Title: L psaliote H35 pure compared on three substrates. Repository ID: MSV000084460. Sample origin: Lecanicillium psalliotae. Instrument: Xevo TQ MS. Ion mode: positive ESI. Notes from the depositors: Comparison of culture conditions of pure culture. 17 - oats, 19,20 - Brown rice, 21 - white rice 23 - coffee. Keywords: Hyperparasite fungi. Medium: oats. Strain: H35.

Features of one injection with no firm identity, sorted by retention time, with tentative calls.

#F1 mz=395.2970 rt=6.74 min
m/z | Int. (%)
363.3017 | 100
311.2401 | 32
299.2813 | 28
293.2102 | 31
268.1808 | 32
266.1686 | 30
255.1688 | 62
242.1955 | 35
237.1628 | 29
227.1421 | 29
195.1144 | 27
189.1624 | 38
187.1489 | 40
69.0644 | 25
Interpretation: No confident formula. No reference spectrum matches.

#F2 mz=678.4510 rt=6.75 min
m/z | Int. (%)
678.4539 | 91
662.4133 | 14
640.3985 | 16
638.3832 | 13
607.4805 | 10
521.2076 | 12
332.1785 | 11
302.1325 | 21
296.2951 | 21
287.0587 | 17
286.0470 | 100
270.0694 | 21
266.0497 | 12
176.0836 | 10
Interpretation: Candidate ion formulas, none certain: C38H65NO7P+, score 0.33. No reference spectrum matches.

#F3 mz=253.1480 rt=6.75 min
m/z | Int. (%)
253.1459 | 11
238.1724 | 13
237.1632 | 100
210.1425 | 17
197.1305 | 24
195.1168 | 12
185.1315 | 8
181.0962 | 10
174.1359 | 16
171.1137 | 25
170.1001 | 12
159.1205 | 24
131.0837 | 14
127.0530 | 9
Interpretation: Precursor loses HNCO to 210.1425. No confident formula. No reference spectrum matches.

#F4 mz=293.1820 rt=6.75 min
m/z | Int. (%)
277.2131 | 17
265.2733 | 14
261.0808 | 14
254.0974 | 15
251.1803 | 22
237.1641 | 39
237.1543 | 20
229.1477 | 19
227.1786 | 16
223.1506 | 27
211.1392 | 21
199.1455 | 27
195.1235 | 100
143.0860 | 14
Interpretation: No confident formula. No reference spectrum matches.

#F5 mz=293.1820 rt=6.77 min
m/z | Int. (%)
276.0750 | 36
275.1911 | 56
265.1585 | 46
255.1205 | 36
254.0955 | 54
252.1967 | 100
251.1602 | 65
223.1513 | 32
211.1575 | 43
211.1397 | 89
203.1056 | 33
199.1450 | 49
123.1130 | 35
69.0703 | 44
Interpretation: By mass alone: 69.0703 C5H9+. No confident formula. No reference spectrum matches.

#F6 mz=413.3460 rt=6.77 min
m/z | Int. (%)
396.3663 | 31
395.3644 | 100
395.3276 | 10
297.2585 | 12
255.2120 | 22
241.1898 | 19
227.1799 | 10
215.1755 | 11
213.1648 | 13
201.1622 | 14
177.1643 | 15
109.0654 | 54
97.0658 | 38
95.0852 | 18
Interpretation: By mass alone: 109.0654 C7H9O+, 95.0852 C7H11+. No confident formula. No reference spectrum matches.

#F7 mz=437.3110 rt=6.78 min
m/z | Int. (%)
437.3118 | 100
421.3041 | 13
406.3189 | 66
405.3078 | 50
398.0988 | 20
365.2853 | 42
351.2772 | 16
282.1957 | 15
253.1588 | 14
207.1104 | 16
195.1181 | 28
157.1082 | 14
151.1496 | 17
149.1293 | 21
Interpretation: By mass alone: 157.1082 C6H13N4O+. No confident formula. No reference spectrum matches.

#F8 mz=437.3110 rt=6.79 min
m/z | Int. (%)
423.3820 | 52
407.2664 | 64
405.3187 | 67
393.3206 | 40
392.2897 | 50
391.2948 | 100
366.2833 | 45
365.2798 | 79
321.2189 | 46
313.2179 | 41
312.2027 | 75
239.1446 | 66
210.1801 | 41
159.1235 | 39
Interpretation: Precursor loses CO2 to 393.3206, CH3NO to 392.2897. No confident formula. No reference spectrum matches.

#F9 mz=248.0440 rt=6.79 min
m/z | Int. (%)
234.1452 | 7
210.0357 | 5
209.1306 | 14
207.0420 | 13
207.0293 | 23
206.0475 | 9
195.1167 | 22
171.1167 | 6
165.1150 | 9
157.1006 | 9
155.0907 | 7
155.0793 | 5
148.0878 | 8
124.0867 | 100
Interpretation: By mass alone: 124.0867 C6H10N3+. No confident formula. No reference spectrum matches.

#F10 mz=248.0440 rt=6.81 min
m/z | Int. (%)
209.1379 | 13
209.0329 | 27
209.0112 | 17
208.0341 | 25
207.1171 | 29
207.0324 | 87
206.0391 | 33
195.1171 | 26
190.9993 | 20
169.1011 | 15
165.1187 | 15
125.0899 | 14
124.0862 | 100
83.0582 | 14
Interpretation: No confident formula. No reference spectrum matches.

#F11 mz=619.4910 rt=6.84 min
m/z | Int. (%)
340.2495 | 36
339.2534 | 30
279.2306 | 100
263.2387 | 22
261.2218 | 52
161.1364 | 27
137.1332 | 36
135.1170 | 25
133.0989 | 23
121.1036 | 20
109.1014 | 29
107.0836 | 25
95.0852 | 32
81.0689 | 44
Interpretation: By mass alone: 137.1332 C10H17+, 135.1170 C10H15+, 109.1014 C8H13+, 95.0852 C7H11+. No confident formula. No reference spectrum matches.

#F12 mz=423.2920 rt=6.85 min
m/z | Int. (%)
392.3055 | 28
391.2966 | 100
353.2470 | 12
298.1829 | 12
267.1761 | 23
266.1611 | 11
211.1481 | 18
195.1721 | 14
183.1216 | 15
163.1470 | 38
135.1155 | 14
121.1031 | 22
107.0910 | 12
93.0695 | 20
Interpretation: By mass alone: 93.0695 C7H9+. No confident formula. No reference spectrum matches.

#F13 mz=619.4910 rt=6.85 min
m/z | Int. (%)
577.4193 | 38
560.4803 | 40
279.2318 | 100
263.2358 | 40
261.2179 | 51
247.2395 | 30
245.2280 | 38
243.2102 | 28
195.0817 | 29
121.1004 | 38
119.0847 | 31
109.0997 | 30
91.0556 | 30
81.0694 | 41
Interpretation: By mass alone: 81.0694 C6H9+. No confident formula. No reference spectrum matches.

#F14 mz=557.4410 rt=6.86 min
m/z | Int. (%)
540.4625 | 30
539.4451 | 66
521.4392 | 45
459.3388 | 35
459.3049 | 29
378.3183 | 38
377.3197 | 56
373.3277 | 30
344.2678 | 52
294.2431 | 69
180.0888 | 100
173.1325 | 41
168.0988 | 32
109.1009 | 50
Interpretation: By mass alone: 173.1325 C13H17+, 109.1009 C8H13+. No confident formula. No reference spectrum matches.

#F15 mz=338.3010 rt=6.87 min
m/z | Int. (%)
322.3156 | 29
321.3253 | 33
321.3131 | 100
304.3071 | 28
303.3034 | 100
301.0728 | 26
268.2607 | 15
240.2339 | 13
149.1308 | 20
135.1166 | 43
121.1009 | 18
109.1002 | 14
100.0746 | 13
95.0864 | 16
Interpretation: By mass alone: 135.1166 C10H15+, 121.1009 C9H13+, 95.0864 C7H11+. No confident formula. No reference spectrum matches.

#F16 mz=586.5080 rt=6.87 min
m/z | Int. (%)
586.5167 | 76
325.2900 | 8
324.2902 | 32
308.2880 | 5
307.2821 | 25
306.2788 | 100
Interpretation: Candidate ion formulas, none certain: C34H68NO6+, score 0.58. Top candidate: [M+H]+ of C34H67NO6. Under C34H68NO6+: assigned ions: 324.2902 C20H38NO2+, 306.2788 C20H36NO+. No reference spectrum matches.

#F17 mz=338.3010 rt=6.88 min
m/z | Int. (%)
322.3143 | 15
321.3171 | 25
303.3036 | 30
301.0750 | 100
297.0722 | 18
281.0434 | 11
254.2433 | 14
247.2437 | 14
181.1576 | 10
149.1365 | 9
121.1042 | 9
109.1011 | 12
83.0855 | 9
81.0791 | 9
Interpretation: By mass alone: 109.1011 C8H13+, 83.0855 C6H11+. No confident formula. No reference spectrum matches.

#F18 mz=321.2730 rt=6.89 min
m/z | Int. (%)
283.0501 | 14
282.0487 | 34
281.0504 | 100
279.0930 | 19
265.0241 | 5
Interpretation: Reads as siloxane background ion. Confidence 0.95.

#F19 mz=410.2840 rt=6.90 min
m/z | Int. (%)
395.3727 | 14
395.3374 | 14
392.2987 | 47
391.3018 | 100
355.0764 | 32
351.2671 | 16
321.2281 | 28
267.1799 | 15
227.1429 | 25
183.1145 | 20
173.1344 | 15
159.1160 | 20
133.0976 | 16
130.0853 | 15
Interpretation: By mass alone: 133.0976 C5H13N2O2+. No confident formula. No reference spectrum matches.

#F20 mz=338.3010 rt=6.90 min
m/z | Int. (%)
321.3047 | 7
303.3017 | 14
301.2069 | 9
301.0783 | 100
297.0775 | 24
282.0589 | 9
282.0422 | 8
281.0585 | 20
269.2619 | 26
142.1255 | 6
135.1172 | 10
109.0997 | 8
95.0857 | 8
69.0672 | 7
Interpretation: By mass alone: 135.1172 C10H15+, 95.0857 C7H11+. No confident formula. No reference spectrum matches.

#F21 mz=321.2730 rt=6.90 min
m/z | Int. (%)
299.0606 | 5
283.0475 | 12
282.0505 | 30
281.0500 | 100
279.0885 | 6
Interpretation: Reads as siloxane background ion. Confidence 0.95.

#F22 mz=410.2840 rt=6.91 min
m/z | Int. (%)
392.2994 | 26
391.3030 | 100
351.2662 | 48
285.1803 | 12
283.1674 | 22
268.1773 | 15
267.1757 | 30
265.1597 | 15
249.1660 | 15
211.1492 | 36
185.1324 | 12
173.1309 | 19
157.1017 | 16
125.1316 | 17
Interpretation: By mass alone: 157.1017 C12H13+. No confident formula. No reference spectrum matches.

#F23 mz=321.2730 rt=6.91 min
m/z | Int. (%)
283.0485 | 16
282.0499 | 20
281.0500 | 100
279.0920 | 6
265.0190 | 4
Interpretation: Reads as siloxane background ion. Confidence 0.95.

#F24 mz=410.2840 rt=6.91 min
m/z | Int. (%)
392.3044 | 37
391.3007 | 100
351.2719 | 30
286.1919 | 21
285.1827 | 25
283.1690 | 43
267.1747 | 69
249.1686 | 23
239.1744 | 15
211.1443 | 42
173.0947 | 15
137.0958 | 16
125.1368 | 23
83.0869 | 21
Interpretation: No confident formula. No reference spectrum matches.

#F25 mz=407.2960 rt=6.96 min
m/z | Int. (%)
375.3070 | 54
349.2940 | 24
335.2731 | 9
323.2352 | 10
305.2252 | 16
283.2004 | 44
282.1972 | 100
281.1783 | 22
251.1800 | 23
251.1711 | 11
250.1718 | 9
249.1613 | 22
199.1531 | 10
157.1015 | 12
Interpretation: By mass alone: 157.1015 C12H13+. No confident formula. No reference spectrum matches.

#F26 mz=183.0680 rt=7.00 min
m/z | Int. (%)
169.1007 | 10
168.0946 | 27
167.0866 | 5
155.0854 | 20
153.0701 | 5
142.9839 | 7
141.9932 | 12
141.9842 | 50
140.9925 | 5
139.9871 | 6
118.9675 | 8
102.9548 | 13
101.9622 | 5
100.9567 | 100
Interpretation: No confident formula. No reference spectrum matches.

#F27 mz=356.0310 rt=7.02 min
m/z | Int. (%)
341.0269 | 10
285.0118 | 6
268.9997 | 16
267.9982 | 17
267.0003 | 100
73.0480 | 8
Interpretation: Reads as siloxane background ion. Confidence 0.95.

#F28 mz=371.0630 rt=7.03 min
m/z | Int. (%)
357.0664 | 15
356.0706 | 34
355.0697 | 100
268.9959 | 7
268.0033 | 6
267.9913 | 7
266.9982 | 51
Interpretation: Reads as siloxane background ion. Confidence 0.95.

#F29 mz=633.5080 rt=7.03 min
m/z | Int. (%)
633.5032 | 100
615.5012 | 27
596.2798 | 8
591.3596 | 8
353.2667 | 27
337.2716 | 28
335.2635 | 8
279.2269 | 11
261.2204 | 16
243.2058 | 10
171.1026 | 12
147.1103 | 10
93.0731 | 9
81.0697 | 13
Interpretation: By mass alone: 171.1026 C9H15O3+, 81.0697 C6H9+. No confident formula. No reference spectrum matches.
